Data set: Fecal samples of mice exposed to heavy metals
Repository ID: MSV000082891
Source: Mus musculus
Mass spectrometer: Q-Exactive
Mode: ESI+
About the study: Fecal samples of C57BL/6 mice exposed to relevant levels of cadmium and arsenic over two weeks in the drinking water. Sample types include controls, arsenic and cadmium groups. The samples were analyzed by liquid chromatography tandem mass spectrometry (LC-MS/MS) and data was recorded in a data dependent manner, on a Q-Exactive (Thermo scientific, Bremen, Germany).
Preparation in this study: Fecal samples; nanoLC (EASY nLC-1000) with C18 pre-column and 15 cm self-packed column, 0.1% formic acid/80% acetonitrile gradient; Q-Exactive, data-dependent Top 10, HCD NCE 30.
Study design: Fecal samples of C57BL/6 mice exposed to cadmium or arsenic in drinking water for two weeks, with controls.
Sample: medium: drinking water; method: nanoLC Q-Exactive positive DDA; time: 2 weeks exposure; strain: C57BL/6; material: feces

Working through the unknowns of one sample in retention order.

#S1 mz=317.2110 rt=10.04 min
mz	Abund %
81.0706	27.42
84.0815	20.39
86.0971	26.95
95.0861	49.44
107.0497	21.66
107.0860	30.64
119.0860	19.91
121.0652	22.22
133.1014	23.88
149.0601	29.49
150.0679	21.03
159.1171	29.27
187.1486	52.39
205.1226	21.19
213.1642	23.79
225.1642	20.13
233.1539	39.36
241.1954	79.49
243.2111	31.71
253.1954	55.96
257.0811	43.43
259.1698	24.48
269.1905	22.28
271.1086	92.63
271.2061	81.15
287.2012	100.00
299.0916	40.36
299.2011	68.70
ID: Neutral losses: H2O to 299.2011, CH2O to 287.2012, CH2O2 to 271.2061, CH2O2 + H2O to 253.1954. By mass alone: 159.1171 C12H15+, 133.1014 C10H13+, 119.0860 C9H11+, 107.0860 C8H11+, 107.0497 C7H7O+, 95.0861 C7H11+, 86.0971 C5H12N+, 84.0815 C5H10N+, 81.0706 C6H9+. Commonly read as 86.0971 (leucine or isoleucine immonium), 84.0815 (lysine or pipecolate immonium), though other structures fit. No formula scored well. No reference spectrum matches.

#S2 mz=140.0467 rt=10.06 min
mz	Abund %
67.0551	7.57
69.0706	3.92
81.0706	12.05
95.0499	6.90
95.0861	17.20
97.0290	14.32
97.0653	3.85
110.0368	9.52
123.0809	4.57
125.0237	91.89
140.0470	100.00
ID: Neutral losses: CH2O to 110.0368. By mass alone: 97.0290 C5H5O2+, 95.0499 C6H7O+, 67.0551 C5H7+. No formula scored well. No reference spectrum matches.

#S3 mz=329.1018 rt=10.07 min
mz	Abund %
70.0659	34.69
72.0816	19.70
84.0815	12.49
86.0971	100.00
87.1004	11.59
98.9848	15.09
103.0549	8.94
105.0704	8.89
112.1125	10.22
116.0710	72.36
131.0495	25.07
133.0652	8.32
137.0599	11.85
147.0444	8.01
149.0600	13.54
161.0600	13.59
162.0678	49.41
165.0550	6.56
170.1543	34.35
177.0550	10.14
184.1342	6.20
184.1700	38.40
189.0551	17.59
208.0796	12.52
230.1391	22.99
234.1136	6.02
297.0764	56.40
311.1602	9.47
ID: Neutral losses: CH4O to 297.0764. By mass alone: 116.0710 C5H10NO2+, 112.1125 C7H14N+, 105.0704 C8H9+, 103.0549 C8H7+, 86.0971 C5H12N+, 84.0815 C5H10N+, 72.0816 C4H10N+, 70.0659 C4H8N+. Commonly read as 86.0971 (leucine or isoleucine immonium), 70.0659 (proline immonium), though other structures fit. No formula scored well. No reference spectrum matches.

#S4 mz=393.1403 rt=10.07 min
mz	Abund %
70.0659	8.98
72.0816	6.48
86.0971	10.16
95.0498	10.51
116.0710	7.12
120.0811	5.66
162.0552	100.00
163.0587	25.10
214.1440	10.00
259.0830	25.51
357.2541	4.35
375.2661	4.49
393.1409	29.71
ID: C17H21N4O7+; most likely C17H20N4O7 as [M+H]+. No structure assigned. Likely class: Pteridines and derivatives. A better scan would help confirm this. (p = 0.73).
Peak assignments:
- 393.1409 C17H21N4O7+ precursor
- 162.0552 C9H8NO2+
- 120.0811 C8H10N+
- 116.0710 C5H10NO2+
- 95.0498 C6H7O+
- 86.0971 C5H12N+
- 72.0816 C4H10N+
- 70.0659 C4H8N+

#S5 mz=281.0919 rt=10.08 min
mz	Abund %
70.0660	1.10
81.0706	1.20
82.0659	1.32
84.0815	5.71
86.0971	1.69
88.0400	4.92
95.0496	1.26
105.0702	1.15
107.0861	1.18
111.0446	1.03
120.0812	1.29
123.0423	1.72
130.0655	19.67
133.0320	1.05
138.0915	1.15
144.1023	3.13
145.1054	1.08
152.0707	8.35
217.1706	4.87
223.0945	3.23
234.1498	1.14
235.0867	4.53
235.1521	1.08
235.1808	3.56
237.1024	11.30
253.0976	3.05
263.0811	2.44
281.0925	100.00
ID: Neutral losses: H2O to 263.0811, CO to 253.0976, CO2 to 237.1024, CH2O2 to 235.0867. Tentative formulas, best first: C16H13N2O3+ (72% of fragment height). Top candidate: [M+H]+ of C16H12N2O3. Assuming C16H13N2O3+: peaks explained: 253.0976 C15H13N2O2+, 237.1024 C15H13N2O+, 235.0867 C15H11N2O+, 130.0655 C9H8N+, 111.0446 C6H7O2+, 105.0702 C8H9+, 95.0496 C6H7O+, 88.0400 C3H6NO2+. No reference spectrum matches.

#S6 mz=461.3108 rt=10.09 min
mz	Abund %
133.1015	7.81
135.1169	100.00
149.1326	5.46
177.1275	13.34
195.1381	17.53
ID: Ion formula probably C24H45O8+. (p = 0.72).
Peak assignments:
- 195.1381 C12H19O2+
- 177.1275 C12H17O+
- 149.1326 C11H17+
- 135.1169 C10H15+
- 133.1015 C10H13+

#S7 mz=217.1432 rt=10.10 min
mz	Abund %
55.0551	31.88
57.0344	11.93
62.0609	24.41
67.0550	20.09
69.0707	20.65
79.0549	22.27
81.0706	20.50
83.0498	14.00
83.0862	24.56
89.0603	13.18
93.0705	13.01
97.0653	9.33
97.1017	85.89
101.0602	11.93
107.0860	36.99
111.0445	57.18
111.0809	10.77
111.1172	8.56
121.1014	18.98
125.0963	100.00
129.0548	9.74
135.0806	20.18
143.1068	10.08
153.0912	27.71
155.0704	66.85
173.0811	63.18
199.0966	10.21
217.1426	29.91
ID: Tentatively 10-Methoxy-10-oxodecanoic acid, COC(=O)CCCCCCCCC(=O)O or a related isomer (C11H20O4, [M+H]+). (p = 0.52).
Peak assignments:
- 217.1426 C11H21O4+ precursor
- 173.0811 C8H13O4+ (C3H8 lost)
- 155.0704 C8H11O3+ (C3H10O lost)
- 153.0912 C9H13O2+ (C2H8O2 lost)
- 143.1068 C8H15O2+ (C3H6O2 lost)
- 135.0806 C9H11O+ (C2H10O3 lost)
- 129.0548 C6H9O3+ (C5H12O lost)
- 125.0963 C8H13O+ (C3H8O3 lost)
- 121.1014 C9H13+ (C2H8O4 lost)
- 111.1172 C8H15+ (C3H6O4 lost)
- 111.0809 C7H11O+ (C4H10O3 lost)
- 111.0445 C6H7O2+ (C5H14O2 lost)
- 107.0860 C8H11+ (C3H10O4 lost)
- 101.0602 C5H9O2+ (C6H12O2 lost)
- 97.1017 C7H13+ (C4H8O4 lost)
- 97.0653 C6H9O+ (C5H12O3 lost)
- 93.0705 C7H9+ (C4H12O4 lost)
- 89.0603 C4H9O2+ (C7H12O2 lost)
- 83.0862 C6H11+ (C5H10O4 lost)
- 83.0498 C5H7O+ (C6H14O3 lost)
- 81.0706 C6H9+ (C5H12O4 lost)
- 79.0549 C6H7+ (C5H14O4 lost)
- 69.0707 C5H9+ (C6H12O4 lost)
- 67.0550 C5H7+ (C6H14O4 lost)
- 57.0344 C3H5O+ (C8H16O3 lost)
- 55.0551 C4H7+ (C7H14O4 lost)

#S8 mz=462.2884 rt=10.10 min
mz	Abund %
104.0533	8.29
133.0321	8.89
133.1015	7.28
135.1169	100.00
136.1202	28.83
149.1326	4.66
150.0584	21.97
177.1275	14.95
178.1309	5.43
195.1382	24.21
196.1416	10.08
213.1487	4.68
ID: Ion formula probably C23H44NO6S+. A better scan would help confirm this. (p = 0.70).
Peak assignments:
- 213.1487 C12H21O3+
- 195.1382 C12H19O2+
- 177.1275 C12H17O+
- 150.0584 C5H12NO2S+
- 149.1326 C11H17+
- 135.1169 C10H15+
- 133.1015 C10H13+
- 133.0321 C5H9O2S+
- 104.0533 C4H10NS+

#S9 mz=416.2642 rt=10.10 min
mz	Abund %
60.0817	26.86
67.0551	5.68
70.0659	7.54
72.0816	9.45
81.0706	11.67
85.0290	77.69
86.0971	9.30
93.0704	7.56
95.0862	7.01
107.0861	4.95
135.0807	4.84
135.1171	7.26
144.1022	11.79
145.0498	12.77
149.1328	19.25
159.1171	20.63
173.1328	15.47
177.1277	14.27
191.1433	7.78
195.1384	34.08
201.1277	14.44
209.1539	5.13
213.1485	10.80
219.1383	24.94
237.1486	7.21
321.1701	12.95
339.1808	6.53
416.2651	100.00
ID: C21H38NO7+; most likely C21H37NO7 as [M+H]+. No structure assigned. (p = 0.96).
Peak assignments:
- 416.2651 C21H38NO7+ precursor
- 339.1808 C18H27O6+ (C3H11NO lost)
- 321.1701 C18H25O5+ (C3H13NO2 lost)
- 237.1486 C14H21O3+ (C7H17NO4 lost)
- 219.1383 C14H19O2+ (C7H19NO5 lost)
- 213.1485 C12H21O3+
- 209.1539 C13H21O2+
- 201.1277 C14H17O+
- 195.1384 C12H19O2+
- 191.1433 C13H19O+
- 177.1277 C12H17O+
- 173.1328 C13H17+
- 159.1171 C12H15+
- 149.1328 C11H17+
- 145.0498 C6H9O4+
- 144.1022 C7H14NO2+
- 135.1171 C10H15+
- 135.0807 C9H11O+
- 107.0861 C8H11+
- 95.0862 C7H11+
- 93.0704 C7H9+
- 86.0971 C5H12N+
- 85.0290 C4H5O2+
- 81.0706 C6H9+
- 72.0816 C4H10N+
- 70.0659 C4H8N+
- 67.0551 C5H7+
- 60.0817 C3H10N+

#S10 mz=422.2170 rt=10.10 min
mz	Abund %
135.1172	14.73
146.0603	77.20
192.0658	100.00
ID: Tentative formulas, best first: C22H32NO7+ (95% of fragment height). Assuming C22H32NO7+: fragments: 192.0658 C10H10NO3+, 135.1172 C10H15+. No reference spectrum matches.

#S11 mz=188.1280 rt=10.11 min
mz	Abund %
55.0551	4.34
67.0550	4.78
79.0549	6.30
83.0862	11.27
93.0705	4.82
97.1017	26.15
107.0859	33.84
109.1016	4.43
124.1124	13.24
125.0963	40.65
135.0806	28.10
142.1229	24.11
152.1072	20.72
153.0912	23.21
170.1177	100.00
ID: Tentatively 9-amino-9-oxononanoic acid, NC(=O)CCCCCCCC(=O)O (C9H17NO3, [M+H]+). (p = 0.53).
Structure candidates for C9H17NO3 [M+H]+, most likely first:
- 0.53 9-amino-9-oxononanoic acid, NC(=O)CCCCCCCC(=O)O
- 0.07 8-amino-7-oxononanoic acid, CC(N)C(=O)CCCCCC(=O)O
- 0.05 8-amino-2-methyl-8-oxooctanoic acid, CC(CCCCCC(N)=O)C(=O)O
- 0.35 none of these
Peak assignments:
- 170.1177 C9H16NO2+ (H2O lost)
- 153.0912 C9H13O2+ (H2O + NH3 lost)
- 152.1072 C9H14NO+ (2 H2O lost)
- 142.1229 C8H16NO+ (CH2O2 lost)
- 135.0806 C9H11O+ (2 H2O + NH3 lost)
- 125.0963 C8H13O+ (CH5NO2 lost)
- 124.1124 C8H14N+ (CH2O2 + H2O lost)
- 109.1016 C8H13+ (CH5NO3 lost)
- 107.0859 C8H11+ (CH7NO3 lost)
- 97.1017 C7H13+ (C2H5NO3 lost)
- 93.0705 C7H9+ (C2H9NO3 lost)
- 83.0862 C6H11+ (C3H7NO3 lost)
- 79.0549 C6H7+ (C3H11NO3 lost)
- 67.0550 C5H7+ (C4H11NO3 lost)
- 55.0551 C4H7+ (C5H11NO3 lost)

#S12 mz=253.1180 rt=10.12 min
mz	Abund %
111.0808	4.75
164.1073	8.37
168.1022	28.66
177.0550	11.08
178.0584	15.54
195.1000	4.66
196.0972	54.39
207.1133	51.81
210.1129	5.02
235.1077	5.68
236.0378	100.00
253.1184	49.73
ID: Ion formula probably C12H17N2O4+. A better scan would help confirm this. (p = 0.73).
Peak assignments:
- 253.1184 C12H17N2O4+ precursor
- 235.1077 C12H15N2O3+ (H2O lost)
- 210.1129 C11H16NO3+ (HNCO lost)
- 207.1133 C11H15N2O2+ (CH2O2 lost)
- 196.0972 C10H14NO3+ (C2H3NO lost)
- 177.0550 C10H9O3+ (C2H8N2O lost)
- 168.1022 C9H14NO2+ (C3H3NO2 lost)
- 164.1073 C10H14NO+ (C2H3NO3 lost)
- 111.0808 C7H11O+ (C5H6N2O3 lost)

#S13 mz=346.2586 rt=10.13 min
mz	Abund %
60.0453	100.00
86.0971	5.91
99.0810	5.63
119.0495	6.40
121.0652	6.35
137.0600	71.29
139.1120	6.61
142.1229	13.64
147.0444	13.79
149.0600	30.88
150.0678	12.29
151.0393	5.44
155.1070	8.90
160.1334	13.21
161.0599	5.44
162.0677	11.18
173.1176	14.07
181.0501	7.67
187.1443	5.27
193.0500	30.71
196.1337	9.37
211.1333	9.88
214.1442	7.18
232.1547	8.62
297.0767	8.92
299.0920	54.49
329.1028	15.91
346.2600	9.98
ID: Ion formula probably C18H36NO5+. A better scan would help confirm this. (p = 0.66).
Peak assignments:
- 346.2600 C18H36NO5+ precursor
- 232.1547 C11H22NO4+ (C7H14O lost)
- 214.1442 C11H20NO3+ (C7H16O2 lost)
- 173.1176 C9H17O3+ (C9H19NO2 lost)
- 162.0677 C10H10O2+•
- 161.0599 C10H9O2+ (C8H27NO3 lost)
- 160.1334 C8H18NO2+ (C10H18O3 lost)
- 155.1070 C9H15O2+ (C9H21NO3 lost)
- 151.0393 C8H7O3+ (C10H29NO2 lost)
- 150.0678 C9H10O2+•
- 149.0600 C9H9O2+ (C9H27NO3 lost)
- 147.0444 C9H7O2+ (C9H29NO3 lost)
- 142.1229 C8H16NO+
- 139.1120 C9H15O+
- 137.0600 C8H9O2+
- 121.0652 C8H9O+
- 119.0495 C8H7O+
- 99.0810 C6H11O+
- 86.0971 C5H12N+
- 60.0453 C2H6NO+

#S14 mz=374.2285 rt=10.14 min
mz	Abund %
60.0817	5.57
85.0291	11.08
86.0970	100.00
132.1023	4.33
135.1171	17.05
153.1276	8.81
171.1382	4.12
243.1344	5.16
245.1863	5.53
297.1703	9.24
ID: Ion formula probably C17H32N3O6+. (p = 0.61).
Structure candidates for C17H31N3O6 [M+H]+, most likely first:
- 0.14 Ile-Ile-Glu, CCC(C)C(N)C(=O)NC(C(=O)NC(CCC(=O)O)C(=O)O)C(C)CC
- 0.08 Ile-Leu-Glu, CCC(C)C(N)C(=O)NC(CC(C)C)C(=O)NC(CCC(=O)O)C(=O)O
- 0.07 Leu-Glu-Ile, CCC(C)C(NC(=O)C(CCC(=O)O)NC(=O)C(N)CC(C)C)C(=O)O
- 0.06 Leu-Ile-Glu, CCC(C)C(NC(=O)C(N)CC(C)C)C(=O)NC(CCC(=O)O)C(=O)O
- 0.06 Leu-Leu-Glu, CC(C)CC(N)C(=O)NC(CC(C)C)C(=O)NC(CCC(=O)O)C(=O)O
- 0.59 none of these
Peak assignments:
- 297.1703 C16H25O5+ (CH7N3O lost)
- 245.1863 C12H25N2O3+ (C5H7NO3 lost)
- 243.1344 C11H19N2O4+ (C6H13NO2 lost)
- 171.1382 C10H19O2+
- 153.1276 C10H17O+
- 135.1171 C10H15+
- 132.1023 C6H14NO2+
- 86.0970 C5H12N+
- 85.0291 C4H5O2+
- 60.0817 C3H10N+

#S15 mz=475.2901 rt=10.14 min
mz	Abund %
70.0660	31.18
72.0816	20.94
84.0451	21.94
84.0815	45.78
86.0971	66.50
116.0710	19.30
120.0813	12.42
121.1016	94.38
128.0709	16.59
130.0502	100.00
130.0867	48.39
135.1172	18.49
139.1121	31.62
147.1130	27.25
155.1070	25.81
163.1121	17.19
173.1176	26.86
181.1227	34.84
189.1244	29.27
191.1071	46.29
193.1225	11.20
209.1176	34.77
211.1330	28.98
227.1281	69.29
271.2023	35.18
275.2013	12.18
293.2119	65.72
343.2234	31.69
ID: By mass alone: 147.1130 C6H15N2O2+, 135.1172 C10H15+, 130.0502 C5H8NO3+, 121.1016 C9H13+, 120.0813 C8H10N+, 116.0710 C5H10NO2+, 86.0971 C5H12N+, 84.0815 C5H10N+, 84.0451 C4H6NO+, 72.0816 C4H10N+, 70.0660 C4H8N+. Commonly read as 86.0971 (leucine or isoleucine immonium), 84.0815 (lysine or pipecolate immonium), 84.0451 (glutamate or glutamine fragment), though other structures fit. No formula scored well. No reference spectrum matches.
